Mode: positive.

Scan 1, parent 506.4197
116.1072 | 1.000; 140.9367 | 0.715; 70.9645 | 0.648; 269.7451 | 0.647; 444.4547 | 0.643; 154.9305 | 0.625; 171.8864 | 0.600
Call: Ion formula probably C31H56NO4+. A better scan would help confirm this. Some main peaks are unassigned, so the spectrum may be mixed. The spectrum may be mixed. Elutes at 1018 s. CE 21.

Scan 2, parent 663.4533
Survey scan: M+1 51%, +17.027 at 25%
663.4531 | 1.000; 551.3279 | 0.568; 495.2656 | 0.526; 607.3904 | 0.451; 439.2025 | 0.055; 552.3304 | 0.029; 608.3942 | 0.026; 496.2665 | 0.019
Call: [M+H]+ of C42H63O4P, probably Tris(2,4-di-tert-butylphenyl)phosphate, CC(C)(C)c1ccc(OP(=O)(Oc2ccc(C(C)(C)C)cc2C(C)(C)C)Oc2ccc(C(C)(C)C)cc2C(C)(C)C)c(C(C)(C)C)c1. Elutes at 1019 s. CE 21.
Candidates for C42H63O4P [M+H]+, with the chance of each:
  Tris(2,4-di-tert-butylphenyl)phosphate, CC(C)(C)c1ccc(OP(=O)(Oc2ccc(C(C)(C)C)cc2C(C)(C)C)Oc2ccc(C(C)(C)C)cc2C(C)(C)C)c(C(C)(C)C)c1 (0.81)
  something else (0.19)
Peaks:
  m/z 439.2025 C26H32O4P+
  m/z 495.2656 C30H40O4P+
  m/z 551.3279 C34H48O4P+
  m/z 607.3904 C38H56O4P+
  m/z 663.4531 C42H64O4P+ precursor

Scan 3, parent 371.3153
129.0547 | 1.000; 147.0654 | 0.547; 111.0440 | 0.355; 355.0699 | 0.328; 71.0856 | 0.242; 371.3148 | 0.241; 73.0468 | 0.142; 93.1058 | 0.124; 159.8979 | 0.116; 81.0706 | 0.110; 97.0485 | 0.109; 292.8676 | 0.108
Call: [M+H]+ of C22H42O4, probably Di(2-ethylhexyl) adipate, CCCCC(CC)COC(=O)CCCCC(=O)OCC(CC)CCCC. Elutes at 1019 s. CE 21.
Candidates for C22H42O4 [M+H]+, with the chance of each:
  Di(2-ethylhexyl) adipate, CCCCC(CC)COC(=O)CCCCC(=O)OCC(CC)CCCC (0.87)
  Dioctyl adipate, CCCCCCCCOC(=O)CCCCC(=O)OCCCCCCCC (0.03)
  something else (0.10)
Peaks:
  m/z 71.0856 C5H11+
  m/z 81.0706 C6H9+
  m/z 111.0440 C6H7O2+
  m/z 129.0547 C6H9O3+
  m/z 147.0654 C6H11O4+
  m/z 371.3148 C22H43O4+ precursor

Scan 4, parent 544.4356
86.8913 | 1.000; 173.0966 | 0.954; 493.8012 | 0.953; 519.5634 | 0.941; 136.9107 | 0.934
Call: Ion formula probably C34H58NO4+. Elutes at 1020 s. CE 21.

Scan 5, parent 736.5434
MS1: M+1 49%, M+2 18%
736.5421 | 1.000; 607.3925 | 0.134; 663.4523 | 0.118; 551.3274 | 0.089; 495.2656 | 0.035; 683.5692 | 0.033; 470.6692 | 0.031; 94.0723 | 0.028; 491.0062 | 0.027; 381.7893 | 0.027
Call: Ion formula probably C51H71NNaO+. A better scan would help confirm this. Elutes at 1020 s. CE 21.
Peaks:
  m/z 495.2656 C35H36NaO+
  m/z 551.3274 C39H44NaO+
  m/z 607.3925 C43H52NaO+
  m/z 663.4523 C47H60NaO+
  m/z 736.5421 C51H71NNaO+ precursor

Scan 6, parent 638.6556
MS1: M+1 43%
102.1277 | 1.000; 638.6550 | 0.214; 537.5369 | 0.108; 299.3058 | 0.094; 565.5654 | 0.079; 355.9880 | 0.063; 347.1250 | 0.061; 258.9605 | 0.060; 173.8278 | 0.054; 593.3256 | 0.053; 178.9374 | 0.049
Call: Candidate ion formulas, none certain: C40H84N3O2+ (47% of fragment height). Elutes at 1020 s. CE 21.

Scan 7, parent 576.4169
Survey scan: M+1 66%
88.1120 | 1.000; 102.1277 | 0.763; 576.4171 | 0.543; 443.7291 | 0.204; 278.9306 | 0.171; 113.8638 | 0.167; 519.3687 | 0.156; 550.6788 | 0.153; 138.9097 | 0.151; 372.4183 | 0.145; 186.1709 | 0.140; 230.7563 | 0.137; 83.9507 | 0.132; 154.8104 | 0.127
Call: Unknown. Elutes at 1020 s. CE 21.

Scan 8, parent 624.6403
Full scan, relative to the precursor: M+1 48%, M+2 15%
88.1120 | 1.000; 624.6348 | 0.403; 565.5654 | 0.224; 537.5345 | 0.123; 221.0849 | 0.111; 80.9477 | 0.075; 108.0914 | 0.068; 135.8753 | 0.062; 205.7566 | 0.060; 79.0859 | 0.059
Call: Candidate ion formulas, none certain: C39H82N3O2+ (53% of fragment height). Elutes at 1021 s. CE 21.

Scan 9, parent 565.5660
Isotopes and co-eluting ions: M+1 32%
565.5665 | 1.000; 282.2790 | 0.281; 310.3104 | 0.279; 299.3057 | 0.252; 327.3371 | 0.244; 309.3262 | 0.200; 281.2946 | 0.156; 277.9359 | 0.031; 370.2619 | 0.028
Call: Likely N-[2-(hexadecanoylamino)ethyl]octadecanamide, CCCCCCCCCCCCCCCCCC(=O)NCCNC(=O)CCCCCCCCCCCCCCC or a close isomer (C36H72N2O2, [M+H]+). Likely class: Fatty Acyls. Elutes at 1022 s. CE 21.
Candidates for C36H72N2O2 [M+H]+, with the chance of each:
  N-[2-(hexadecanoylamino)ethyl]octadecanamide, CCCCCCCCCCCCCCCCCC(=O)NCCNC(=O)CCCCCCCCCCCCCCC (0.73)
  something else (0.27)
Peaks:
  m/z 281.2946 C18H37N2+
  m/z 282.2790 C18H36NO+
  m/z 299.3057 C18H39N2O+
  m/z 309.3262 C20H41N2+
  m/z 310.3104 C20H40NO+
  m/z 327.3371 C20H43N2O+
  m/z 565.5665 C36H73N2O2+ precursor

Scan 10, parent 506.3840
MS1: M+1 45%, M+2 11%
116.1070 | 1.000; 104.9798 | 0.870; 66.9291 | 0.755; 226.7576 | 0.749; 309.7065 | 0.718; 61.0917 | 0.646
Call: Ion formula probably C30H52NO5+. Some main peaks are unassigned, so the spectrum may be mixed. Elutes at 1022 s. CE 21.

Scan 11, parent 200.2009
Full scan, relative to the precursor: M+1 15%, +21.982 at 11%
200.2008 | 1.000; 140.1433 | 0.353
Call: C12H26NO+; most likely C12H25NO as [M+H]+. No structure assigned. Elutes at 1022 s. CE 21.
Peaks:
  m/z 140.1433 C9H18N+
  m/z 200.2008 C12H26NO+ precursor

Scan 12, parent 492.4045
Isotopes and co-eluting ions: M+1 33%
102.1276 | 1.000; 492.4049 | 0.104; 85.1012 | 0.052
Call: Ion formula probably C30H54NO4+. Elutes at 1023 s. CE 21.
Peaks:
  m/z 85.1012 C6H13+
  m/z 102.1276 C6H16N+
  m/z 492.4049 C30H54NO4+ precursor

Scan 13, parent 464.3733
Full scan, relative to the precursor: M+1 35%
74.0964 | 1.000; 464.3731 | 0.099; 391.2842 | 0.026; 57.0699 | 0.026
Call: Ion formula probably C28H50NO4+. Elutes at 1024 s. CE 21.
Peaks:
  m/z 74.0964 C4H12N+
  m/z 464.3731 C28H50NO4+ precursor

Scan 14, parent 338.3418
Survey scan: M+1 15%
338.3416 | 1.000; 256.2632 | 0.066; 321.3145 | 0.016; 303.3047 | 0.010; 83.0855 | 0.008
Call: C22H44NO+; most likely C22H43NO as [M+H]+. No structure assigned. Elutes at 1024 s. CE 21.
Candidates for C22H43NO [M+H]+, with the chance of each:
  N-cyclohexylhexadecanamide, CCCCCCCCCCCCCCCC(=O)NC1CCCCC1 (0.11)
  something else (0.89)
Peaks:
  m/z 83.0855 C6H11+
  m/z 256.2632 C16H34NO+
  m/z 303.3047 C22H39+
  m/z 321.3145 C22H41O+
  m/z 338.3416 C22H44NO+ precursor

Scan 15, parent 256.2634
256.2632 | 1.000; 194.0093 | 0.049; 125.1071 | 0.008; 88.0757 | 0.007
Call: The ion is C16H34NO+. May be an in-source fragment. The spectrum may be mixed. Elutes at 1025 s. CE 21.

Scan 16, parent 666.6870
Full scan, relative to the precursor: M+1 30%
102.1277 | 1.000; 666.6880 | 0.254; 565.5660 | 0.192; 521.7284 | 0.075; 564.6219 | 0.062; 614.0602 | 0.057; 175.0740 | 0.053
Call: Candidate ion formulas, none certain: C42H88N3O2+ (69% of fragment height). Elutes at 1025 s. CE 21.

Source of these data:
Sample origin: Homo sapiens; human cytomegalovirus
Mass spectrometer: Thermo Orbitrap Exploris 240
This injection: time: 72 hours post infection; material: cultured primary fibroblast cells; strain: primary human foreskin fibroblasts (HFF); method: positive mode, reversed phase C18; treatment: HCMV infection with vehicle (water); dna synthesis inhibtor: H20 Time
Title: Measuring PC lipids in HCMV infected fibroblasts treated with phosphonoacetic acid (PAA).
Repository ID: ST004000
